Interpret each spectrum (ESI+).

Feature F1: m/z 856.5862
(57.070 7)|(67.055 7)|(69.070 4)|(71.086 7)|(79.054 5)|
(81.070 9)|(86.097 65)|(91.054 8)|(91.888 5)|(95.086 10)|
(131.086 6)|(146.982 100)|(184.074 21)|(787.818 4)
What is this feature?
Probably PC 40:6, C48H84NO8P, as [M+Na]+. (p = 0.89). Observed at 6.9 min.
Annotated peaks: 146.982 C2H5NaO4P+; 131.086 C10H11+; 95.086 C7H11+; 91.054 C7H7+; 86.097 C5H12N+; 81.070 C6H9+; 79.054 C6H7+; 71.086 C5H11+; 69.070 C5H9+; 67.055 C5H7+; 57.070 C4H9+

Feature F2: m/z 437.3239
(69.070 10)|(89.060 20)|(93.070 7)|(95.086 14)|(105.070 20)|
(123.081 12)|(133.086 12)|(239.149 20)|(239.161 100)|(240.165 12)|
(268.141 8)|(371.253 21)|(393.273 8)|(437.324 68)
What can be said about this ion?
By mass alone: 133.086 C6H13O3+, 123.081 C8H11O+, 105.070 C8H9+, 95.086 C7H11+, 93.070 C7H9+, 89.060 C4H9O2+, 69.070 C5H9+. Commonly read as 89.060 (polyethylene glycol unit), though other structures fit. Observed at 6.5 min.

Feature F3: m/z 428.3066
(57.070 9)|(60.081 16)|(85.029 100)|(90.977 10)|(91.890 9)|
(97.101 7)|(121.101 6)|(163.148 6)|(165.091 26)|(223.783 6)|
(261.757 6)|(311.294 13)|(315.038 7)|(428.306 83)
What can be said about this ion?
By mass alone: 165.091 C10H13O2+, 163.148 C12H19+, 121.101 C9H13+, 97.101 C7H13+, 85.029 C4H5O2+, 60.081 C3H10N+. Commonly read as 85.029 (the acylcarnitine marker), though other structures fit. Observed at 6.2 min.

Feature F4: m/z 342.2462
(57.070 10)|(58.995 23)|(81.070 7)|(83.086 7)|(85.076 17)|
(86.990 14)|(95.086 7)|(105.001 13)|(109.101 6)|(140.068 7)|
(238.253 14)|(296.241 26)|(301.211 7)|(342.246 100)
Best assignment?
Likely formula C19H35NO2S ([M+H]+, ion C19H36NO2S+). (p = 0.75). Observed at 6.9 min.
Annotated peaks: 342.246 C19H36NO2S+ precursor; 296.241 C18H34NS+ loss of CH2O2; 238.253 C16H32N+; 109.101 C8H13+; 105.001 C3H5O2S+; 95.086 C7H11+; 86.990 C3H3OS+; 83.086 C6H11+; 81.070 C6H9+; 58.995 C2H3S+; 57.070 C4H9+
Structure candidates for C19H35NO2S [M+H]+, most likely first: CCCCCCCCCCCCCCCC1=NC(C(=O)O)CS1 (in silico): 15%; CCCCCCCC(CCCCCCC)C1=NC(C(=O)O)CS1 (in silico): 3%; none of these: 82%

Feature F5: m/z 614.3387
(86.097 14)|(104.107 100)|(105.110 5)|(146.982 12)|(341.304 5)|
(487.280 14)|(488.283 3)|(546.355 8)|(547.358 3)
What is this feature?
By mass alone: 104.107 C5H14NO+, 86.097 C5H12N+. Commonly read as 104.107 (choline), though other structures fit. Observed at 5.7 min.

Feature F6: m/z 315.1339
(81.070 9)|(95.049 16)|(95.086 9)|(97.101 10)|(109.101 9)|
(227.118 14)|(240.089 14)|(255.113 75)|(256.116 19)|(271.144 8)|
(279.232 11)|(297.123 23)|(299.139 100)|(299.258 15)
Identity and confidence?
The ion is C17H19N2O4+. Observed at 5.9 min.

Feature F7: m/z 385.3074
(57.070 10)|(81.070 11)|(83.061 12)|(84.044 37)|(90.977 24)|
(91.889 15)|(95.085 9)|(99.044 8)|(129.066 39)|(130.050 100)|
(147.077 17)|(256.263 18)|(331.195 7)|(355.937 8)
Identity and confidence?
Likely Gln-C16:0, CCCCCCCCCCCCCCCC(=O)NC(CCC(N)=O)C(=O)O or a close isomer (C21H40N2O4, [M+H]+). (p = 0.86). Observed at 5.7 min.
Annotated peaks: 256.263 C16H34NO+; 147.077 C5H11N2O3+; 130.050 C5H8NO3+; 129.066 C5H9N2O2+; 99.044 C5H7O2+; 95.085 C7H11+; 84.044 C4H6NO+; 83.061 C4H7N2+; 81.070 C6H9+; 57.070 C4H9+
Structure candidates for C21H40N2O4 [M+H]+, most likely first: Gln-C16:0, CCCCCCCCCCCCCCCC(=O)NC(CCC(N)=O)C(=O)O: 86%; none of these: 14%

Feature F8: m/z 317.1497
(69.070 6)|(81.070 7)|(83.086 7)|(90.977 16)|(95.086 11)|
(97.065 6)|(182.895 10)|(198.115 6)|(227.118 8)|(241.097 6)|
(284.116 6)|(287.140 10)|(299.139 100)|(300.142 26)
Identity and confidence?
Likely formula C17H20N2O4 ([M+H]+, ion C17H21N2O4+). A better scan would help confirm this. (p = 0.74). Observed at 6.1 min.
Annotated peaks: 299.139 C17H19N2O3+ loss of H2O; 287.140 C16H19N2O3+ loss of CH2O; 241.097 C14H13N2O2+ loss of C3H8O2; 227.118 C14H15N2O+ loss of C3H6O3; 97.065 C6H9O+; 95.086 C7H11+; 83.086 C6H11+; 81.070 C6H9+; 69.070 C5H9+

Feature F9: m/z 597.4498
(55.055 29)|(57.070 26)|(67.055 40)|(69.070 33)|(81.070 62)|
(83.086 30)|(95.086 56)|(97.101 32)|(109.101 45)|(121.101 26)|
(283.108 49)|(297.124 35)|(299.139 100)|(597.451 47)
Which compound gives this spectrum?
By mass alone: 121.101 C9H13+, 109.101 C8H13+, 97.101 C7H13+, 95.086 C7H11+, 83.086 C6H11+, 81.070 C6H9+, 69.070 C5H9+, 67.055 C5H7+, 57.070 C4H9+, 55.055 C4H7+. Observed at 7.3 min.

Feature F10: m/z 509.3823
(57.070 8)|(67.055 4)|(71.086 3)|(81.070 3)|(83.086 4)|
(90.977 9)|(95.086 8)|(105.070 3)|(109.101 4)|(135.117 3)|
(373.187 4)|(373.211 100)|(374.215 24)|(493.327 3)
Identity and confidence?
Ion formula probably C28H54NaO6+. Another ion of the same compound would help confirm this. Much of the strong signal is not assigned to this ion. Observed at 6.4 min.

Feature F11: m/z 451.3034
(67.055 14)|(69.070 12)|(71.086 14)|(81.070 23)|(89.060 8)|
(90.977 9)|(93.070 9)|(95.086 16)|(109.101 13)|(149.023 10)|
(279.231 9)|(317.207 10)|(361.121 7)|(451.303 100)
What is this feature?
Ion formula probably C24H44NaO6+. A better scan would help confirm this. (p = 0.74). Observed at 6.3 min.
Annotated peaks: 451.303 C24H44NaO6+ precursor; 279.231 C18H31O2+; 149.023 C8H5O3+; 109.101 C8H13+; 95.086 C7H11+; 93.070 C7H9+; 81.070 C6H9+; 71.086 C5H11+; 69.070 C5H9+; 67.055 C5H7+

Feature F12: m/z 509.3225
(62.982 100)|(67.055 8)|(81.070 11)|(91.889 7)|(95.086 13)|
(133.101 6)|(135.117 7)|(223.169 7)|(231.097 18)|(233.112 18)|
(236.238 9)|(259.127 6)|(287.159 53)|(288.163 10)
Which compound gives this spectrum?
By mass alone: 135.117 C10H15+, 133.101 C10H13+, 95.086 C7H11+, 81.070 C6H9+, 67.055 C5H7+. Observed at 6.8 min.

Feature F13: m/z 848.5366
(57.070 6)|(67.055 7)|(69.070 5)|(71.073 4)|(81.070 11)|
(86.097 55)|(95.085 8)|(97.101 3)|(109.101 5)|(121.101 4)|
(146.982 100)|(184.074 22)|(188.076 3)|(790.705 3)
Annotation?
By mass alone: 109.101 C8H13+, 95.085 C7H11+, 86.097 C5H12N+, 81.070 C6H9+, 67.055 C5H7+, 57.070 C4H9+. Observed at 6.9 min.

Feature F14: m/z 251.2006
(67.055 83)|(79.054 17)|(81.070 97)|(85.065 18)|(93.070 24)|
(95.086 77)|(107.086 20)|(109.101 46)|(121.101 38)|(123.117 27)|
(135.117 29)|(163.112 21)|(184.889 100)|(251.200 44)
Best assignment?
The ion is C16H27O2+. (p = 1.00). Observed at 7.2 min.
Annotated peaks: 251.200 C16H27O2+ precursor; 163.112 C11H15O+ loss of C5H12O; 135.117 C10H15+; 123.117 C9H15+; 121.101 C9H13+; 109.101 C8H13+; 107.086 C8H11+; 95.086 C7H11+; 93.070 C7H9+; 85.065 C5H9O+; 81.070 C6H9+; 79.054 C6H7+; 67.055 C5H7+

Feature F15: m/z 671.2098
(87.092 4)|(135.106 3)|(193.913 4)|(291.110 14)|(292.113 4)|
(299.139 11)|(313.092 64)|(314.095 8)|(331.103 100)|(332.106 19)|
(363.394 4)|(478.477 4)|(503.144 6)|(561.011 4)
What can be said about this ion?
Formula candidates: C27H40N2NaO14S+ (score 0.12, explains 75%). Observed at 7.3 min.

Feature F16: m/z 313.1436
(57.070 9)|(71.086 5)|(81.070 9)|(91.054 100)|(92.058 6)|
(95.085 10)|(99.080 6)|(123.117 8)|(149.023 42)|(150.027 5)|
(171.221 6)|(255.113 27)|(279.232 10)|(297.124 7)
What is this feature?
[M+H]+ of C19H20O4; a weak lead is Benzyl butyl phthalate, CCCCOC(=O)c1ccccc1C(=O)OCc1ccccc1 or something close to it. (p = 0.70). Observed at 5.7 min.
Annotated peaks: 149.023 C8H5O3+; 123.117 C9H15+; 99.080 C6H11O+; 95.085 C7H11+; 91.054 C7H7+; 81.070 C6H9+; 71.086 C5H11+; 57.070 C4H9+
Structure candidates for C19H20O4 [M+H]+, most likely first: Benzyl butyl phthalate, CCCCOC(=O)c1ccccc1C(=O)OCc1ccccc1: 70%; 1-O-benzyl 2-O-(2-methylpropyl) benzene-1,2-dicarboxylate, CC(C)COC(=O)c1ccccc1C(=O)OCc1ccccc1: 3%; none of these: 27%

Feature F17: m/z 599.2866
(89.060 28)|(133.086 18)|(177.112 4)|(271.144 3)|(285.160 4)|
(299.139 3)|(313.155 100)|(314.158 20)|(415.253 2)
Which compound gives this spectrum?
[M+H]+ of C34H38N4O6; a weak lead is C=CC1=C(C)C(=Cc2[nH]c(Cc3[nH]c(C=C4NC(=O)C(C)=C4C=C)c(C)c3CCC(=O)O)c(CCC(=O)OC)c2C)NC1=O or something close to it. Class: Tetrapyrroles and derivatives. (p = 0.52). Observed at 5.8 min.
Annotated peaks: 313.155 C18H21N2O3+; 285.160 C17H21N2O2+
Structure candidates for C34H38N4O6 [M+H]+, most likely first: C=CC1=C(C)C(=Cc2[nH]c(Cc3[nH]c(C=C4NC(=O)C(C)=C4C=C)c(C)c3CCC(=O)O)c(CCC(=O)OC)c2C)NC1=O: 16%; C=CC1=C(C)C(=O)NC1=Cc1[nH]c(C(C)c2[nH]c(C=C3NC(=O)C(C)=C3C=C)c(C)c2CCC(=O)O)c(CCC(=O)O)c1C: 8%; C=CC1=C(C)C(=Cc2[nH]c(Cc3[nH]c(C=C4NC(=O)C(C)=C4C=C)c(C)c3CCC(=O)OC)c(CCC(=O)O)c2C)NC1=O: 6%; C=CC1=C(C)C(=O)NC1=Cc1[nH]c(Cc2[nH]c(C=C3NC(=O)C(C)=C3C=C)c(C)c2CCC(=O)OC)c(CCC(=O)O)c1C: 5%; C=CC1=C(C)C(=Cc2[nH]c(C(C)c3[nH]c(C=C4NC(=O)C(C)=C4C=C)c(C)c3CCC(=O)O)c(CCC(=O)O)c2C)NC1=O (in silico): 4%; none of these: 61%

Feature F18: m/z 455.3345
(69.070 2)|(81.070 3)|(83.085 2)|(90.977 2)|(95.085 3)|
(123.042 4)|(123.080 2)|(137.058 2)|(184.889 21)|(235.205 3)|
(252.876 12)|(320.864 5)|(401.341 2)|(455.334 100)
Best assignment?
Ion formula probably C24H48NaO6+. A better scan would help confirm this. Observed at 6.7 min.

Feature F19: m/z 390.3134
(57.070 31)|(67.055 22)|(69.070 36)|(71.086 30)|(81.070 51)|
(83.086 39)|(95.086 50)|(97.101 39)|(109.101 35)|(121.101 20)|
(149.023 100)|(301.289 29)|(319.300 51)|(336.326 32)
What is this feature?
By mass alone: 121.101 C9H13+, 109.101 C8H13+, 97.101 C7H13+, 95.086 C7H11+, 83.086 C6H11+, 81.070 C6H9+, 71.086 C5H11+, 69.070 C5H9+, 67.055 C5H7+, 57.070 C4H9+. Observed at 6.5 min.

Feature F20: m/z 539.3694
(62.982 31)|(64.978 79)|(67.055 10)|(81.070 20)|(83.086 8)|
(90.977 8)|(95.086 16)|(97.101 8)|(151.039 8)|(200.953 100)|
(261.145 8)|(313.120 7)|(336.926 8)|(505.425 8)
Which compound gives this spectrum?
By mass alone: 97.101 C7H13+, 95.086 C7H11+, 83.086 C6H11+, 81.070 C6H9+, 67.055 C5H7+. Observed at 7.2 min.

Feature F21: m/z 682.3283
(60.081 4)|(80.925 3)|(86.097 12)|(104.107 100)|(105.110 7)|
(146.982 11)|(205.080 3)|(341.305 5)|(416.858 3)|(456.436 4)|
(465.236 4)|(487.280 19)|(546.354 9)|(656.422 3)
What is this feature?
By mass alone: 104.107 C5H14NO+, 86.097 C5H12N+. Commonly read as 104.107 (choline), though other structures fit. Observed at 5.7 min.

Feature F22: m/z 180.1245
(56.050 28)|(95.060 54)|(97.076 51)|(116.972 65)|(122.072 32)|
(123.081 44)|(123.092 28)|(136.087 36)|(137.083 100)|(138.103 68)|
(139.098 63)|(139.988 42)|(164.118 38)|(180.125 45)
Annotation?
Ion formula probably C8H14N5+. (p = 0.58). Observed at 8.1 min.
Annotated peaks: 180.125 C8H14N5+ precursor; 139.098 C6H11N4+ loss of C2H3N; 138.103 C7H12N3+ loss of CH2N2; 137.083 C6H9N4+ loss of C2H5N; 136.087 C7H10N3+ loss of CH4N2; 123.092 C7H11N2+ loss of CH3N3; 122.072 C6H8N3+ loss of C2H6N2; 97.076 C5H9N2+ loss of C3H5N3; 95.060 C5H7N2+ loss of C3H7N3; 56.050 C3H6N+

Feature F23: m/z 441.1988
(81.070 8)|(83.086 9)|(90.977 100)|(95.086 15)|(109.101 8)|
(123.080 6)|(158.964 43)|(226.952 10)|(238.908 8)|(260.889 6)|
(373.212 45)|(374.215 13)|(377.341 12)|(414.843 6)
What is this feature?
By mass alone: 123.080 C8H11O+, 109.101 C8H13+, 95.086 C7H11+, 83.086 C6H11+, 81.070 C6H9+. Observed at 6.5 min.

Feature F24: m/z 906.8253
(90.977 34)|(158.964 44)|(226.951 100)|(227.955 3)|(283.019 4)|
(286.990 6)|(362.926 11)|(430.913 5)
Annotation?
Reads as salt cluster ion (C13H9O22F6Na12+). A better scan would help confirm this. (p = 0.70). Observed at 8.3 min.

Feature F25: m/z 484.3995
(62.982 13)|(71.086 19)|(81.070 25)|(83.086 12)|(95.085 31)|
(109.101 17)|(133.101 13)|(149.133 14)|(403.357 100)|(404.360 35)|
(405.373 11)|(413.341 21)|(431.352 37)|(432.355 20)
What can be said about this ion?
Likely formula C28H50O5 ([M+NH4]+, ion C28H54NO5+). (p = 0.87). Observed at 6.3 min.
Annotated peaks: 431.352 C28H47O3+ loss of 2 H2O + NH3; 413.341 C28H45O2+ loss of H9NO3; 405.373 C27H49O2+ loss of CH5NO3; 403.357 C27H47O2+ loss of CH7NO3; 149.133 C11H17+; 133.101 C10H13+; 109.101 C8H13+; 95.085 C7H11+; 83.086 C6H11+; 81.070 C6H9+; 71.086 C5H11+

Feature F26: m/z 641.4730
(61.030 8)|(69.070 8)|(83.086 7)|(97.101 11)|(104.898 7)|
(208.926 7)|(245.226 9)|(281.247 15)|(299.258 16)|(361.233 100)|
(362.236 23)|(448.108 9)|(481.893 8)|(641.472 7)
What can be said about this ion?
By mass alone: 97.101 C7H13+, 83.086 C6H11+, 69.070 C5H9+. Formula candidates: C35H65N2O8+ (score 0.13, explains 57%). Observed at 7.5 min.

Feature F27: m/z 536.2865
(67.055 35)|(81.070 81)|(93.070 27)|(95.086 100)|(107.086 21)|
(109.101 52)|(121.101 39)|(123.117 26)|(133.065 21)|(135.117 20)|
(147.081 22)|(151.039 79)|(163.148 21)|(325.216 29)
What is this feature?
Likely formula C28H38O9 ([M+NH4]+, ion C28H42NO9+). (p = 0.83). Observed at 6.3 min.
Annotated peaks: 325.216 C22H29O2+; 163.148 C12H19+; 151.039 C8H7O3+; 147.081 C10H11O+; 135.117 C10H15+; 133.065 C9H9O+; 123.117 C9H15+; 121.101 C9H13+; 109.101 C8H13+; 107.086 C8H11+; 95.086 C7H11+; 93.070 C7H9+; 81.070 C6H9+; 67.055 C5H7+

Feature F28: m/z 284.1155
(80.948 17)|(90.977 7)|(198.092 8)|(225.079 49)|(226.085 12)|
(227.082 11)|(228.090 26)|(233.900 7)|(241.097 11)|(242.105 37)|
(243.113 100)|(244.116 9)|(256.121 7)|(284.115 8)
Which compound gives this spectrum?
Losses from the precursor: C2H2O to 242.105. Observed at 5.5 min.

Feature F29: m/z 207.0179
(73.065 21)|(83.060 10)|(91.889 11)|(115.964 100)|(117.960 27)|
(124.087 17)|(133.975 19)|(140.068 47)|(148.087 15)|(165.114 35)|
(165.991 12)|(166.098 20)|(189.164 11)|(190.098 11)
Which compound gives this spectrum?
By mass alone: 83.060 C4H7N2+. Observed at 6.8 min.

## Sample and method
Sample origin: Homo sapiens
Acquired on: Q Exactive
Study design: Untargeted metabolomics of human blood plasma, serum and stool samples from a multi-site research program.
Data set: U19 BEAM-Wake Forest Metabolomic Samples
Keywords: Serum, Plasma, Fecal
MassIVE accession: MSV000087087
